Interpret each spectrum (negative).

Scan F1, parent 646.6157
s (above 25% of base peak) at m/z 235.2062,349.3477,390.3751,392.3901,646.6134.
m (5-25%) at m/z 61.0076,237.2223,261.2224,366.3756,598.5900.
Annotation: Tentatively the lipid Cer 42:2;O2 (C42H81NO3, [M-H]-). tR 748 s.
Peaks:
- 646.6134: C42H80NO3- (precursor)
- 392.3901: C26H50NO-
- 390.3751: C26H48NO-
- 366.3756: C24H48NO-
- 349.3477: C24H45O-
- 261.2224: C18H29O-
- 237.2223: C16H29O-

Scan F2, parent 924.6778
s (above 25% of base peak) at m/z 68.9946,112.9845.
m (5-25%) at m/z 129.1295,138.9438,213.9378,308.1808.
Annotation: Ion formula probably C50H93F3NO10-. Another ion of the same compound would help confirm this. tR 749 s.

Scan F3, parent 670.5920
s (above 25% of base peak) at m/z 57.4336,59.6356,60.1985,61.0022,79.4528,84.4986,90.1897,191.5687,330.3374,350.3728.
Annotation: Ion formula probably C41H81ClNO3-. Another ion of the same compound would help confirm this. Some main peaks are unassigned, so the spectrum may be mixed. tR 753 s.

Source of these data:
Organism or sample type: Mus musculus
Instrument: Thermo Q Exactive HF-X Orbitrap
Run details: extract: water/methanol/MTBE liquid-liquid partition; method: reversed phase C18 lipidomics, positive/negative switching; material: liver; strain: C57BL/6J; genotype: wild type; chromatography: Reversed phase; Acquity BEH C18 (100 x 2.1mm, 1.7um)
Data set: p53 K316P mutation results in increased liver triglyceride levels and increased rates of de novo lipogenesis.
